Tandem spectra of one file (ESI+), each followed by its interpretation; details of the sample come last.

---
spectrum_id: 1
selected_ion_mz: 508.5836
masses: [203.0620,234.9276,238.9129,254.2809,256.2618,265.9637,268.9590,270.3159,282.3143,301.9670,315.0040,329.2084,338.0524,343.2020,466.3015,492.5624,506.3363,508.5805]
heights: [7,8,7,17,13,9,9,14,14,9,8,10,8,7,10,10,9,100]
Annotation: Best ion formula, uncertain: C35H74N+. RT 14.3 min.

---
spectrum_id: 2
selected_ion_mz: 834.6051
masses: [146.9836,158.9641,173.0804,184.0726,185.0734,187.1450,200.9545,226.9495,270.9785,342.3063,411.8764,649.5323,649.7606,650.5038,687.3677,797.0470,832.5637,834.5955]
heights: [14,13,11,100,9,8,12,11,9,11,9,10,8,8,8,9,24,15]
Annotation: Likely the lipid PC 40:6 (C48H84NO8P, [M+H]+). RT 13.4 min.
Peak formulas, by exact mass: 146.9836 C4H4O4P+; 173.0804 C8H13O4+; 184.0726 C5H15NO4P+; 834.5955 C48H85NO8P+ (precursor)

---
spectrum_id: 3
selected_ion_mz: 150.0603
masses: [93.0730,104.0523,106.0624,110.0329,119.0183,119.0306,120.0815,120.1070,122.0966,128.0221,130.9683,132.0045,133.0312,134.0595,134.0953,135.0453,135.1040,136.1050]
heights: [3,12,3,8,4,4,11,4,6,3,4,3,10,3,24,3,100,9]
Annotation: Ion formula C5H12NO2S+; adduct and structure open. RT 0.4 min.

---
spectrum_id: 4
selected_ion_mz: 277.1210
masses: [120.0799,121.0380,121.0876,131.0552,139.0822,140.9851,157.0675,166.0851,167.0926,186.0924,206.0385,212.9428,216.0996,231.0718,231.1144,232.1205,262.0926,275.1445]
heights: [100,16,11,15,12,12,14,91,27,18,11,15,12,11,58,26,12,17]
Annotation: Likely formula C14H16N2O4 ([M+H]+, ion C14H17N2O4+). RT 3.4 min.
Peak formulas, by exact mass: 120.0799 C8H10N+; 121.0380 C6H5N2O+; 166.0851 C9H12NO2+; 186.0924 C12H12NO+; 216.0996 C13H14NO2+; 231.1144 C13H15N2O2+

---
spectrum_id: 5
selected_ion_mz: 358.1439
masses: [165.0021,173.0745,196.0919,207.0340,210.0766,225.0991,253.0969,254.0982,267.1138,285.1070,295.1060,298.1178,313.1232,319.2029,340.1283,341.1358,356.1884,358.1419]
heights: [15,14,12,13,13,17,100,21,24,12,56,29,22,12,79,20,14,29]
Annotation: Precursor loses H2O to 340.1283, CH3NO to 313.1232, C2H4O2 to 298.1178, C6H10O5 to 196.0919. RT 6.0 min.

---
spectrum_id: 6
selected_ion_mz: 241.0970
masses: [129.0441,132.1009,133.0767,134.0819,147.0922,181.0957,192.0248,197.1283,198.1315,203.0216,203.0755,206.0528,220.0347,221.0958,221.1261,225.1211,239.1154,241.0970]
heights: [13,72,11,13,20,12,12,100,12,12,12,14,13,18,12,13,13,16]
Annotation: Best ion formula, uncertain: C12H14N2NaO2+. Another ion of the same compound would help confirm this. Some main peaks are unassigned, so the spectrum may be mixed. RT 2.9 min.

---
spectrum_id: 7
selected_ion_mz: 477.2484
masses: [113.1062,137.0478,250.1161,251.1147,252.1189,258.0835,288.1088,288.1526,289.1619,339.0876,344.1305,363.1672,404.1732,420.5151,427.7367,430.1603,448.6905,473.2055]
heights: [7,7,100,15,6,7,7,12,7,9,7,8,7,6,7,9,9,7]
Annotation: Best ion formula, uncertain: C20H34N6NaO6+. Another ion of the same compound would help confirm this. RT 0.9 min.
Peak formulas, by exact mass: 113.1062 C6H13N2+; 288.1088 C11H15N5NaO3+; 344.1305 C14H19N5NaO4+

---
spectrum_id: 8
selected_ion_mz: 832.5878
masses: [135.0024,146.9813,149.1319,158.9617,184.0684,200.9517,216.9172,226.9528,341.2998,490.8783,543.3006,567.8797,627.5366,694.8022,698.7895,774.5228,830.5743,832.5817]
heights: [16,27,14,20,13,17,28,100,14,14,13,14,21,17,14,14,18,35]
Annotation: Ion formula C46H84NNaO8P+; adduct and structure open. Another ion of the same compound would help confirm this. RT 14.5 min.

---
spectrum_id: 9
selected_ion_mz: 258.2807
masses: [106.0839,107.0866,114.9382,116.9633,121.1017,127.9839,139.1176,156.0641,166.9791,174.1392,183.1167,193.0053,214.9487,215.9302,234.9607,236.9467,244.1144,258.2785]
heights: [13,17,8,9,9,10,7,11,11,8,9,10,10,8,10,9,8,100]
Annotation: No annotation. RT 8.7 min.

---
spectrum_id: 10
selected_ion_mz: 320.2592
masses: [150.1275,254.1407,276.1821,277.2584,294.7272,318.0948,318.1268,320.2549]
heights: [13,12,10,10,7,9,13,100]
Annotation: Best ion formula, uncertain: C20H34NO2+. RT 12.4 min.

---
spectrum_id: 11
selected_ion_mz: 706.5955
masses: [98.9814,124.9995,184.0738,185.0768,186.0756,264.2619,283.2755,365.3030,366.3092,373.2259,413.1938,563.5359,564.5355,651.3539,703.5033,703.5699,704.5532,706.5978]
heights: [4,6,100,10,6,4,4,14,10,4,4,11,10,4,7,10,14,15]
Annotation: Tentatively the lipid SM 34:0;O2 (C39H81N2O6P, [M+H]+). The selected precursor is its M+1 isotope peak. RT 12.4 min.

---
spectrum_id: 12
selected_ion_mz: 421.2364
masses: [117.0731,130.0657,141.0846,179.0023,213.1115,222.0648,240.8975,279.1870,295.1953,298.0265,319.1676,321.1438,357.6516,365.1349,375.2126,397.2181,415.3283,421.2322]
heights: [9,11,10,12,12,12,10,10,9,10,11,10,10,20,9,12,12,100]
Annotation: Best ion formula, uncertain: C18H39NaO7P+. A better scan would help confirm this. RT 9.6 min.

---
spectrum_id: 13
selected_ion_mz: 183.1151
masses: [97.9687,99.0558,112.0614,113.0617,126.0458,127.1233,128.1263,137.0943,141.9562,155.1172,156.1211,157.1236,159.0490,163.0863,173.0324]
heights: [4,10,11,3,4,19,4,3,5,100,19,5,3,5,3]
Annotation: Ion formula C9H15N2O2+; adduct and structure open. A better scan would help confirm this. RT 3.0 min.
Peak formulas, by exact mass: 99.0558 C4H7N2O+; 127.1233 C7H15N2+; 155.1172 C8H15N2O+

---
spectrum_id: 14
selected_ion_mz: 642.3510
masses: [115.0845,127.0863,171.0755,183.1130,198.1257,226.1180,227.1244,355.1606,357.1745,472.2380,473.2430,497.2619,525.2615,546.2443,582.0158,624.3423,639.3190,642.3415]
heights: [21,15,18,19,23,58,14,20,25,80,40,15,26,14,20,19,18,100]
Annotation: Fragments with one fitting formula: 115.0845 C5H11N2O+. Formula candidates: C33H48N5O8+, score 0.10. RT 3.5 min.

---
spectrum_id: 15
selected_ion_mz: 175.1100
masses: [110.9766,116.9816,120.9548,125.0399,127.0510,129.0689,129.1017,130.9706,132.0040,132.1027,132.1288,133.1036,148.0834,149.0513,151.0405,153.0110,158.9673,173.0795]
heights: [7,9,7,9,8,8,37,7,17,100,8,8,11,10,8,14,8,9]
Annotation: Best ion formula, uncertain: C7H15N2O3+. A better scan would help confirm this. RT 2.3 min.
Peak formulas, by exact mass: 127.0510 C5H7N2O2+; 129.1017 C6H13N2O+; 132.1027 C6H14NO2+

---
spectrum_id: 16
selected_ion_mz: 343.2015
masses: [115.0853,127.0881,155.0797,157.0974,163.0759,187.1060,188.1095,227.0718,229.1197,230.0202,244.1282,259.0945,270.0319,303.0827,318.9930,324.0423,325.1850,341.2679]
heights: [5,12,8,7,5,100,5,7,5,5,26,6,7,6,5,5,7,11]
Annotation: Fragments with one fitting formula: 127.0881 C6H11N2O+, 115.0853 C5H11N2O+. RT 0.8 min.

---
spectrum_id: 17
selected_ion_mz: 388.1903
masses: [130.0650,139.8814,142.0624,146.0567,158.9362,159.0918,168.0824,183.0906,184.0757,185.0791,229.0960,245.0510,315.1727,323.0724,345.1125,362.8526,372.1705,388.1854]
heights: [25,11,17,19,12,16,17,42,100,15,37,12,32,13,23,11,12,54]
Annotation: Formula candidates: C18H31NO6P+, score 0.10. RT 4.9 min.

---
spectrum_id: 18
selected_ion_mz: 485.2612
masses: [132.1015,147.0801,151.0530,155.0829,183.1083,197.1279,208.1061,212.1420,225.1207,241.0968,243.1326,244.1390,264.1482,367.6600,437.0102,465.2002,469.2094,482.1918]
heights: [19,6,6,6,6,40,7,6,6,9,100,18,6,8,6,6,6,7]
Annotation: Best ion formula, uncertain: C22H37N4O8+. Another ion of the same compound would help confirm this. RT 2.9 min.
Peak formulas, by exact mass: 132.1015 C6H14NO2+; 147.0801 C10H11O+; 151.0530 C12H7+; 155.0829 C7H11N2O2+; 183.1083 C4H15N4O4+; 197.1279 C10H17N2O2+; 208.1061 C10H14N3O2+; 212.1420 C15H18N+; 241.0968 C14H13N2O2+; 243.1326 C11H19N2O4+; 264.1482 C17H18N3+

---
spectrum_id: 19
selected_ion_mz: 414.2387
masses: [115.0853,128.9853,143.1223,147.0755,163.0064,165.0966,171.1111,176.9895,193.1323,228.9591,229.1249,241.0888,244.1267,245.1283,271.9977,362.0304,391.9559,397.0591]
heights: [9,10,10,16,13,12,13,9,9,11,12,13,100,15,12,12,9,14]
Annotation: Best ion formula, uncertain: C18H32N5O6+. A better scan would help confirm this. RT 1.5 min.
Peak formulas, by exact mass: 115.0853 C5H11N2O+; 147.0755 C5H11N2O3+; 165.0966 C4H13N4O3+; 193.1323 C11H17N2O+
Structure candidates for C18H31N5O6 [M+H]+, most likely first: CCC(C)C(NC(=O)CN)C(=O)N1CCCC1C(=O)NC(CCC(N)=O)C(=O)O (in silico) 0.07; CC(C)CC(NC(=O)CN)C(=O)N1CCCC1C(=O)NC(CCC(N)=O)C(=O)O (in silico) 0.03; none of these 0.90

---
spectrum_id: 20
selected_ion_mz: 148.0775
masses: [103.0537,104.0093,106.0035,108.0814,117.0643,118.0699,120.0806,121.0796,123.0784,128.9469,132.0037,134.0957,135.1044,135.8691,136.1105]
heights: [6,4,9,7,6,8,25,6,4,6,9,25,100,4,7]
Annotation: Precursor loses CO to 120.0806. Fragments with one fitting formula: 108.0814 C7H10N+. RT 3.2 min.

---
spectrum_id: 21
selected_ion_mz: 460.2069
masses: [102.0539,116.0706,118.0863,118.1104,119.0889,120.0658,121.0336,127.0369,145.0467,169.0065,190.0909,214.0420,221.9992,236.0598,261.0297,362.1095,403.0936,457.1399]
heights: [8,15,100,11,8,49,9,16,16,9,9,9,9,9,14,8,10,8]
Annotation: Fragments with one fitting formula: 118.0863 C5H12NO2+, 116.0706 C5H10NO2+, 102.0539 C4H8NO2+. RT 0.3 min.

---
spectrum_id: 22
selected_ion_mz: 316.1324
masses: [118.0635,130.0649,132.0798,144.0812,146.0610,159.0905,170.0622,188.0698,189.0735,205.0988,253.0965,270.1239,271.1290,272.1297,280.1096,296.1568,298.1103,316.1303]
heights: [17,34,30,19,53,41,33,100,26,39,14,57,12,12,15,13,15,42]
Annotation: Likely formula C16H17N3O4 ([M+H]+, ion C16H18N3O4+). RT 3.7 min.
Peak formulas, by exact mass: 118.0635 C8H8N+; 130.0649 C9H8N+; 132.0798 C9H10N+; 144.0812 C10H10N+; 146.0610 C9H8NO+; 159.0905 C10H11N2+; 188.0698 C11H10NO2+; 205.0988 C11H13N2O2+; 253.0965 C15H13N2O2+; 270.1239 C15H16N3O2+; 280.1096 C16H14N3O2+; 316.1303 C16H18N3O4+ (precursor)
Structure candidates, most likely first: PyroGlu-Trp, O=C1CCC(C(=O)NC(Cc2c[nH]c3ccccc23)C(=O)O)N1 as [M+H]+ 0.18; Golotimod, NC(CCC(=O)NC(Cc1c[nH]c2ccccc12)C(=O)O)C(=O)O as [M+H-H2O]+ 0.05; none of these 0.77

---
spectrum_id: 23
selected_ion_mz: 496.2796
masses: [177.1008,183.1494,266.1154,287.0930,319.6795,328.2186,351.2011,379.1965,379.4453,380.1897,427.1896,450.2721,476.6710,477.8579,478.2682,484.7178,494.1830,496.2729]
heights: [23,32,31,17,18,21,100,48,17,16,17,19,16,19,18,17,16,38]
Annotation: Precursor loses H2O to 478.2682, CH2O2 to 450.2721. Formula candidates: C28H38N3O5+, score 0.12. RT 3.9 min.

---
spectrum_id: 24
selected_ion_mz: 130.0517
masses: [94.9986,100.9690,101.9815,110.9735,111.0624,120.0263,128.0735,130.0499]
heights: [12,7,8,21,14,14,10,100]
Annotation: Best ion formula, uncertain: C5H8NO3+. Another ion of the same compound would help confirm this. RT 0.4 min.

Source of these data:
Species: Streptococcus sp. C150
MS platform: maXis
Material: biofilm extract
Study: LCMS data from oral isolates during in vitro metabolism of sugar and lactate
Tags: oral bacteria
